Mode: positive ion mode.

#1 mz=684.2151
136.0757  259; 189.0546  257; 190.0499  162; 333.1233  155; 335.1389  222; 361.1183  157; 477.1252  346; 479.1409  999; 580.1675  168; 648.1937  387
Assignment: Precursor loses 2 H2O to 648.1937. Formula: undetermined. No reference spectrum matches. Observed at 2.4 min.

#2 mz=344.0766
120.0444  141 [C7H6NO+]; 185.1648  324; 199.1804  129; 246.0912  139; 262.0863  105; 282.0760  154 [C16H12NO4+ (CH2O3 lost)]; 298.0710  150 [C16H12NO5+ (CH2O2 lost)]; 308.0553  125 [C17H10NO5+ (2 H2O lost)]; 326.0659  928 [C17H12NO6+ (H2O lost)]; 344.0765  999 [precursor]
Assignment: Likely formula C17H13NO7 ([M+H]+, ion C17H14NO7+). Observed at 2.7 min.

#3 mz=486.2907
100.0393  63 [C4H6NO2+]; 154.0863  72 [C8H12NO2+]; 165.1023  82 [C9H13N2O+]; 166.0862  60 [C9H12NO2+]; 183.1128  100 [C9H15N2O2+]; 187.1077  76 [C8H15N2O3+]; 201.1233  999; 283.1288  82 [C13H19N2O5+]; 401.2394  580 [C18H33N4O6+ (C4H7NO lost)]; 402.2428  68
Assignment: Likely formula C22H39N5O7 ([M+H]+, ion C22H40N5O7+). A better scan would help confirm this. Observed at 2.1 min.

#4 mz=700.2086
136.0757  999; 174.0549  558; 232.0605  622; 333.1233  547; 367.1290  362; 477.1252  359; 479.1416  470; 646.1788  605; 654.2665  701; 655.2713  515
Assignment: Precursor loses 3 H2O to 646.1788. By mass alone: 136.0757 C8H10NO+. Often a marker: 136.0757 (tyrosine immonium); isomers are possible. Formula: undetermined. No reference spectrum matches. Observed at 2.4 min.

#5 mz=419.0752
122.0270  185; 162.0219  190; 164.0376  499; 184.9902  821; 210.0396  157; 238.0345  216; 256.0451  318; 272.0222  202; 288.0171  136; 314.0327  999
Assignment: Formula candidates: C15H19N2O10S+ 0.74. The first would be C15H18N2O10S as [M+H]+. Under C15H19N2O10S+: main product ions: 314.0327 C12H12NO7S+, 288.0171 C10H10NO7S+, 272.0222 C10H10NO6S+, 256.0451 C10H10NO7+, 238.0345 C10H8NO6+, 210.0396 C9H8NO5+, 184.9902 C7H5O4S+, 164.0376 C5H10NO3S+, 162.0219 C5H8NO3S+, 122.0270 C3H8NO2S+. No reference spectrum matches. Observed at 2.2 min.

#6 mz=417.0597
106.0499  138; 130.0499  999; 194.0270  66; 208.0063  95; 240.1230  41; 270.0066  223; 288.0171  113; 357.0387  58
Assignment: Precursor loses C5H7NO3 to 288.0171. Formula candidates: C15H17N2O10S+ 0.71. The first would be C15H16N2O10S as [M+H]+. Under C15H17N2O10S+: main product ions: 357.0387 C13H13N2O8S+, 288.0171 C10H10NO7S+, 270.0066 C10H8NO6S+, 208.0063 C9H6NO3S+, 194.0270 C9H8NO2S+, 130.0499 C5H8NO3+, 106.0499 C3H8NO3+. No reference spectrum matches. Observed at 2.1 min.

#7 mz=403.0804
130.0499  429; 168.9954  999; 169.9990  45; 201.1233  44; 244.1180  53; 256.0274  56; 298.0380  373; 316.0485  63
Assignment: Formula candidates: C15H19N2O9S+ 0.73. The first would be C15H18N2O9S as [M+H]+. Under C15H19N2O9S+: assigned ions: 316.0485 C12H14NO7S+, 298.0380 C12H12NO6S+, 256.0274 C10H10NO5S+, 168.9954 C7H5O3S+, 130.0499 C5H8NO3+. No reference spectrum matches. Observed at 1.9 min.

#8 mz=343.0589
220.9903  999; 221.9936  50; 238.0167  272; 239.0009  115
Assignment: Formula candidates: C13H15N2O7S+ 0.82; C16H12ClN4O3+ 0.10. The first would be C13H14N2O7S as [M+H]+. Under C13H15N2O7S+: main product ions: 239.0009 C10H7O5S+, 238.0167 C10H8NO4S+. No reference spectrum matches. Observed at 2.3 min.

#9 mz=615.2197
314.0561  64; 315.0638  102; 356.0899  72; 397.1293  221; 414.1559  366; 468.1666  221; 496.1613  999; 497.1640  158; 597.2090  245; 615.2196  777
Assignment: Precursor loses H2O to 597.2090. Formula candidates: C30H35N2O12+ 0.15. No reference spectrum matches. Observed at 2.0 min.

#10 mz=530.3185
128.1069  72 [C7H14NO+]; 185.1284  138 [C9H17N2O2+]; 201.1233  211; 227.1390  999 [C11H19N2O3+]; 228.1426  73; 243.1340  74 [C11H19N2O4+]; 267.1339  112 [C13H19N2O4+]; 304.1867  61 [C13H26N3O5+]; 385.2445  297 [C18H33N4O5+]; 427.2552  162 [C20H35N4O6+]
Assignment: Tentative composition C24H44N5O8+. Observed at 2.7 min.

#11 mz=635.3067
126.0550  238 [C6H8NO2+]; 200.0916  154 [C9H14NO4+]; 201.1234  999; 217.0643  164; 219.1340  447 [C9H19N2O4+]; 283.1289  158; 301.1394  233; 401.2395  384; 435.1909  342 [C17H31N4O7S+]; 635.3076  139 [precursor]
Assignment: Likely formula C26H46N6O10S ([M+H]+, ion C26H47N6O10S+). Likely class: Macrolactams. Observed at 2.5 min.
Ranked candidates for C26H46N6O10S [M+H]+: O=C1CCC(=O)N(O)CCCCCNC(=O)CCC(=O)N(O)CCS(=O)CCNC(=O)CCC(=O)N(O)CCCCCN1 (in silico): 11%; O=C1CCC(=O)N(O)CCCCCNC(=O)CCC(=O)N(O)CCSCCNC(=O)CCC(=O)N(O)CCC(O)CCN1 (in silico): 5%; other: 84%

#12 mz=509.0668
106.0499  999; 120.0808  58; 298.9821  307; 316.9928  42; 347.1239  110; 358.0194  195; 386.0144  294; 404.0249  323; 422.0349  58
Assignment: By mass alone: 120.0808 C8H10N+, 106.0499 C3H8NO3+. Formula: undetermined. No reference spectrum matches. Observed at 2.0 min.

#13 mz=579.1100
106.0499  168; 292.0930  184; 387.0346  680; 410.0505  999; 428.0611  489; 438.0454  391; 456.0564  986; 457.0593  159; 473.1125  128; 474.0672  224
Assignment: By mass alone: 106.0499 C3H8NO3+. Formula candidates: C24H23N2O15+ 0.15. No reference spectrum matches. Observed at 2.6 min.

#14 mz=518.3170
183.1129  69 [C9H15N2O2+]; 185.1284  64 [C9H17N2O2+]; 200.0916  247 [C9H14NO4+]; 201.1233  999; 283.1288  78 [C13H19N2O5+]; 318.2022  251 [C14H28N3O5+]; 319.2338  146 [C14H31N4O4+]; 385.2442  69 [C18H33N4O5+]; 401.2394  246 [C18H33N4O6+]; 518.3182  282 [precursor]
Assignment: Tentative composition C23H44N5O8+. Observed at 2.3 min.

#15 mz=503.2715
166.0861  80 [C9H12NO2+]; 168.1019  128 [C9H14NO2+]; 186.1125  66 [C9H16NO3+]; 201.1233  264; 203.1390  88 [C9H19N2O3+]; 267.1339  287 [C13H19N2O4+]; 285.1445  999 [C13H21N2O5+]; 286.1489  95; 301.1395  140 [C13H21N2O6+]; 401.2392  114 [C18H33N4O6+]
Assignment: Tentative composition C22H39N4O9+. Observed at 2.4 min.

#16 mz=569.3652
167.1178  104 [C9H15N2O+]; 168.1018  116 [C9H14NO2+]; 185.1283  323 [C9H17N2O2+]; 201.1232  125; 267.1338  423 [C13H19N2O4+]; 351.2389  182; 369.2495  661 [C18H33N4O4+]; 385.2444  935 [C18H33N4O5+]; 386.2476  128; 569.3657  999 [precursor]
Assignment: Likely formula C27H48N6O7 ([M+H]+, ion C27H49N6O7+). Observed at 2.3 min.

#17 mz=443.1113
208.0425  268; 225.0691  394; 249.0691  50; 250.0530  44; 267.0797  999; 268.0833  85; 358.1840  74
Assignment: Precursor loses C6H8O6 to 267.0797. Formula candidates: C18H23N2O9S+ 0.37. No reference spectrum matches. Observed at 2.3 min.

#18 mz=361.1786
100.0756  71 [C5H10NO+]; 154.0862  66 [C8H12NO2+]; 200.0916  73 [C9H14NO4+]; 201.1233  240; 229.1183  114 [C10H17N2O4+]; 247.1289  99 [C10H19N2O5+]; 261.1267  163 [C11H21N2O3S+]; 303.1371  63 [C13H23N2O4S+ (C3H6O lost)]; 343.1684  92 [C16H27N2O4S+ (H2O lost)]; 361.1791  999 [precursor]
Assignment: Likely formula C16H28N2O5S ([M+H]+, ion C16H29N2O5S+). Observed at 2.5 min.

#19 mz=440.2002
116.0706  28 [C5H10NO2+]; 140.0681  122 [C5H11NNaO2+]; 213.0867  28 [C9H13N2O4+]; 240.0841  319 [C9H15NNaO5+]; 340.1843  484 [C14H27N3NaO5+]; 341.1876  43; 357.1807  167; 387.1912  39; 405.2017  41; 440.2003  999 [precursor]
Assignment: Likely formula C18H31N3O8 ([M+Na]+, ion C18H31N3NaO8+). This ion alone may not settle the call. Observed at 2.2 min.

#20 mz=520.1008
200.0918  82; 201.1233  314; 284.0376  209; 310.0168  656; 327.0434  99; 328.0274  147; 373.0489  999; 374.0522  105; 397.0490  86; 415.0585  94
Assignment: Formula candidates: C19H20F2N3O12+ 0.18; C20H21F3N3O8S+ 0.18; C22H22N3O10S+ 0.15. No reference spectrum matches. Observed at 2.2 min.

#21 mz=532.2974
130.0863  137 [C6H12NO2+]; 187.1077  615 [C8H15N2O3+]; 201.1233  716; 229.1183  999 [C10H17N2O4+]; 243.1339  645 [C11H19N2O4+]; 290.1710  85 [C12H24N3O5+]; 304.1868  113 [C13H26N3O5+]; 387.2237  94 [C17H31N4O6+]; 427.1502  123; 429.2341  89 [C19H33N4O7+]
Assignment: Tentative composition C23H42N5O9+. Observed at 2.6 min.

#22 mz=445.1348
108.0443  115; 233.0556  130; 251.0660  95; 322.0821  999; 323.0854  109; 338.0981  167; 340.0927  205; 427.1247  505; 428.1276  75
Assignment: Precursor loses H2O to 427.1247. Formula candidates: C20H21N4O8+ 0.53. The first would be C20H20N4O8 as [M+H]+. Under C20H21N4O8+: fragments: 427.1247 C20H19N4O7+, 340.0927 C17H14N3O5+, 338.0981 C14H16N3O7+, 322.0821 C17H12N3O4+, 251.0660 C11H11N2O5+, 233.0556 C11H9N2O4+, 108.0443 C6H6NO+. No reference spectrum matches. Observed at 2.2 min.

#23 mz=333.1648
100.0756  282 [C5H10NO+]; 154.0862  100 [C8H12NO2+]; 182.0811  146 [C9H12NO3+]; 200.0916  999 [C9H14NO4+]; 201.0951  63
Assignment: Likely formula C14H24N2O7 ([M+H]+, ion C14H25N2O7+). A better scan would help confirm this. Observed at 2.1 min.

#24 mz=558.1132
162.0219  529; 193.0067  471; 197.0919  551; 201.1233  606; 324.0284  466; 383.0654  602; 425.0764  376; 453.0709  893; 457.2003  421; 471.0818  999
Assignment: Formula candidates: C28H20N3O10+ 0.12. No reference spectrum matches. Observed at 2.5 min.

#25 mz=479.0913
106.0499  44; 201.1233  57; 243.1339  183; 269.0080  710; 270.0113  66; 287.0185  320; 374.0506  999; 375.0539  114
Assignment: Formula candidates: C20H19N2O12+ 0.17. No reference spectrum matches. Observed at 2.5 min.

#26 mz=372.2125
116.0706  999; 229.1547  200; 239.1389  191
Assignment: Formula candidates: C17H30N3O6+ 0.72. The first would be C17H29N3O6 as [M+H]+. Under C17H30N3O6+: fragments: 239.1389 C12H19N2O3+, 229.1547 C11H21N2O3+, 116.0706 C5H10NO2+. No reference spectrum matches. Observed at 2.6 min.

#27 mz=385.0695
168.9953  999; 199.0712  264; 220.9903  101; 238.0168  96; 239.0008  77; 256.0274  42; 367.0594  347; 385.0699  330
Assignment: Precursor loses H2O to 367.0594. Formula candidates: C15H17N2O8S+ 0.67. The first would be C15H16N2O8S as [M+H]+. Under C15H17N2O8S+: fragments: 367.0594 C15H15N2O7S+, 256.0274 C10H10NO5S+, 239.0008 C10H7O5S+, 238.0168 C10H8NO4S+, 199.0712 C8H11N2O4+, 168.9953 C7H5O3S+. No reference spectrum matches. Observed at 2.2 min.

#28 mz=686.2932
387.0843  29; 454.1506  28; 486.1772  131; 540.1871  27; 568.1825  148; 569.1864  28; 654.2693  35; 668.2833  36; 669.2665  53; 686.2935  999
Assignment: Precursor loses NH3 to 669.2665, H2O to 668.2833, CH4O to 654.2693. Formula candidates: C34H44N3O12+ 0.33. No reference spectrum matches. Observed at 2.0 min.

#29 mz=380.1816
120.0808  124 [C8H10N+]; 166.0863  175 [C9H12NO2+]; 199.0501  74 [C11H7N2O2+]; 215.1026  170 [C9H15N2O4+]; 233.0378  57; 235.1076  296 [C12H15N2O3+]; 275.0548  231; 281.1131  999 [C13H17N2O5+ (C5H9NO lost)]; 282.1166  84; 380.1814  72 [precursor]
Assignment: Tentatively Val-Asp-Phe, CC(C)C(N)C(=O)NC(CC(=O)O)C(=O)NC(Cc1ccccc1)C(=O)O or a related isomer (C18H25N3O6, [M+H]+). Observed at 2.0 min.
Ranked candidates for C18H25N3O6 [M+H]+: Val-Asp-Phe, CC(C)C(N)C(=O)NC(CC(=O)O)C(=O)NC(Cc1ccccc1)C(=O)O: 36%; other: 64%

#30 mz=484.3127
166.0862  88 [C9H12NO2+]; 168.1019  110 [C9H14NO2+]; 183.1128  125 [C9H15N2O2+]; 185.1285  80 [C9H17N2O2+]; 201.1233  999; 267.1339  131 [C13H19N2O4+]; 283.1287  77 [C13H19N2O5+]; 284.1967  80 [C14H26N3O3+]; 385.2446  258 [C18H33N4O5+ (C5H9NO lost)]; 401.2394  598 [C18H33N4O6+ (C5H9N lost)]
Assignment: Likely formula C23H41N5O6 ([M+H]+, ion C23H42N5O6+). Observed at 2.1 min.

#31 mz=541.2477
241.1158  99 [C9H18N2NaO4+]; 341.2160  233; 441.2320  999; 442.2352  128; 541.2466  158 [precursor]
Assignment: Likely formula C22H38N4O10 ([M+Na]+, ion C22H38N4NaO10+). Likely class: Fatty Acyls. This ion alone may not settle the call. Observed at 2.6 min.

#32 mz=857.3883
155.0816  121 [C7H11N2O2+]; 199.1077  125 [C9H15N2O3+]; 227.1026  511 [C10H15N2O4+]; 231.0975  173 [C9H15N2O5+]; 284.1242  484; 355.1974  219; 356.1452  469; 457.1929  113; 475.2036  999; 476.2065  108
Assignment: Tentative composition C36H57N8O16+. This ion alone may not settle the call. Observed at 2.0 min.

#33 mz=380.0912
128.0706  135 [C6H10NO2+]; 130.0499  113 [C5H8NO3+]; 187.1077  212; 199.0501  108 [C11H7N2O2+]; 233.0379  225 [C11H9N2O2S+]; 251.0485  999 [C11H11N2O3S+]; 283.1264  392; 338.0804  135 [C14H16N3O5S+ (C2H2O lost)]; 362.1691  101; 380.0914  170 [precursor]
Assignment: Tentative composition C16H18N3O6S+. Observed at 2.4 min.

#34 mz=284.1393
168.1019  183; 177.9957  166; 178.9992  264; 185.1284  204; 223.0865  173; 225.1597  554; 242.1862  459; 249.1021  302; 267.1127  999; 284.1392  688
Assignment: The ion is C16H18N3O2+. Observed at 2.3 min.

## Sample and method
Sample origin: Streptomyces sp.
Mass spectrometer: Q Exactive
Medium: ISP-2 agar
Extract: methanol
Method: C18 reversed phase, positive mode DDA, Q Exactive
Time: 14 days
Material: culture extract
Dataset: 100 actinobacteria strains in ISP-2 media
